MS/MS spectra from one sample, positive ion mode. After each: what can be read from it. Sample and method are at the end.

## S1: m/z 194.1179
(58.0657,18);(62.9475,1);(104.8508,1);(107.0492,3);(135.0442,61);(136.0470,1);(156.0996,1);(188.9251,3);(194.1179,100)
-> [M]+ of C11H16NO2; best candidate, uncertain: (4-carboxyphenyl)methyl-trimethylazanium, C[N+](C)(C)Cc1ccc(C(=O)O)cc1. Confidence 0.58. Elutes at 2 s.
Assigned peaks: 58.0657: C3H8N+; 107.0492: C7H7O+; 135.0442: C8H7O2+; 194.1179: C11H16NO2+ precursor
Structure candidates for C11H16NO2 [M]+, most likely first: (4-carboxyphenyl)methyl-trimethylazanium, C[N+](C)(C)Cc1ccc(C(=O)O)cc1 (58%); (3-carboxyphenyl)methyl-trimethylazanium, C[N+](C)(C)Cc1cccc(C(=O)O)c1 (6%); not listed (36%)

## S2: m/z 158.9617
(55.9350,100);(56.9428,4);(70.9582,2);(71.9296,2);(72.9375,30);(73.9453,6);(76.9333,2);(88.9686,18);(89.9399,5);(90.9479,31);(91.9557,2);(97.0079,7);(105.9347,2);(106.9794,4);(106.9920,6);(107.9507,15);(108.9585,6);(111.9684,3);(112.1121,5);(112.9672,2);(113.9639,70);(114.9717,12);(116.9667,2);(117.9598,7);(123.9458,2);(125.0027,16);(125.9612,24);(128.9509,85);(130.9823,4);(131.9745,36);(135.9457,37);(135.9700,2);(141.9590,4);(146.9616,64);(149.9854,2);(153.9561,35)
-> Reads as inorganic or metal-containing ion. Confidence 0.80. Elutes at 3 s.

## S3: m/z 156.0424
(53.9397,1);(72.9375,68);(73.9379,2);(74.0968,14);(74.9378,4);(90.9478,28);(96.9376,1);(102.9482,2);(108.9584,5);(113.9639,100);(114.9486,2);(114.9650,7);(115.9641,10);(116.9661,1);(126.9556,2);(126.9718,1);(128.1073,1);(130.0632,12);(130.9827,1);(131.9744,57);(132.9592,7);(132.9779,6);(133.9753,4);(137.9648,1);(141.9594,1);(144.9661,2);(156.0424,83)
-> Reads as inorganic or metal-containing ion. This scan alone may not settle the call. Confidence 0.78. Elutes at 3 s.

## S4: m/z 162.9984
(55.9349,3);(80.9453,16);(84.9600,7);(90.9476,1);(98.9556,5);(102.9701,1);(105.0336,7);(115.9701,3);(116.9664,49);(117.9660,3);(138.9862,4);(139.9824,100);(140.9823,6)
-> Reads as inorganic or metal-containing ion. Confidence 0.80. Elutes at 3 s.

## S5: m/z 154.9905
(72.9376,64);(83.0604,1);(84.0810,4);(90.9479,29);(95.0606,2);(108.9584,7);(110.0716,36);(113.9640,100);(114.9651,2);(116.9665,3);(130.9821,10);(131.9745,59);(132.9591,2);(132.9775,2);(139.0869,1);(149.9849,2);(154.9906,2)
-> Reads as inorganic or metal-containing ion. Confidence 0.80. Elutes at 12 s.

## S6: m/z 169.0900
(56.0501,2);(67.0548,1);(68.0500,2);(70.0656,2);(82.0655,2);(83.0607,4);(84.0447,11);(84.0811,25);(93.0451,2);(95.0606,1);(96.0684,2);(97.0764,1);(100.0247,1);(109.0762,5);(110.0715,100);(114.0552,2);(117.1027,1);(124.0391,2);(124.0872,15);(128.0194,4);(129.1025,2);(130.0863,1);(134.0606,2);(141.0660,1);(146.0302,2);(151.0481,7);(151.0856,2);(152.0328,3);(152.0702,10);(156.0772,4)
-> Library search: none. No confident formula. Elutes at 13 s.

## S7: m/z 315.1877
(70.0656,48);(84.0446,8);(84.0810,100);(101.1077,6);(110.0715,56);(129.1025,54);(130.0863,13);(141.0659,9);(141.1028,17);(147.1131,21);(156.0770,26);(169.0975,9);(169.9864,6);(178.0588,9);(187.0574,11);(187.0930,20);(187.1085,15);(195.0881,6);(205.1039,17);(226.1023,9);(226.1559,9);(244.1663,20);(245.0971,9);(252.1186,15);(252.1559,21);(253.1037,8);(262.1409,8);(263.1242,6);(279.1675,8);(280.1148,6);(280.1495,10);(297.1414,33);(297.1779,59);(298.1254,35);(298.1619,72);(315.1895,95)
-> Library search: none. No confident formula. Neutral losses: NH3 to 298.1619, H2O to 297.1779. Small ions: 147.1131 C6H15N2O2+, 130.0863 C6H12NO2+, 110.0715 C5H8N3+, 101.1077 C5H13N2+, 84.0810 C5H10N+, 84.0446 C4H6NO+, 70.0656 C4H8N+. Elutes at 13 s.

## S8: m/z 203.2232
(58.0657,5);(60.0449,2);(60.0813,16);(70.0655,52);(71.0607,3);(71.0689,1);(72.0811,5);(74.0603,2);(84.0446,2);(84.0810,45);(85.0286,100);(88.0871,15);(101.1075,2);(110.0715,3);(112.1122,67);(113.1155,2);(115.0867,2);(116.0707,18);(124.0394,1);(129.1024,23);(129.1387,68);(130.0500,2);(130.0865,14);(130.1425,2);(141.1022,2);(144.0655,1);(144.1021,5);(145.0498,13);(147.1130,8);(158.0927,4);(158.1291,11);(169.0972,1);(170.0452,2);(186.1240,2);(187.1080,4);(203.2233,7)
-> C10H26N4, seen as [M+H]+; assigned to Spermine, NCCCNCCCCNCCCN. Some main peaks are unassigned, so the spectrum may be mixed. Elutes at 14 s.

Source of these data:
Sample origin: Mus musculus
Instrument: Q Exactive
Sample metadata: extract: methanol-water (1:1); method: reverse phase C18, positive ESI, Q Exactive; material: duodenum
Dataset: ABX 3D Mouse Plates 1-16
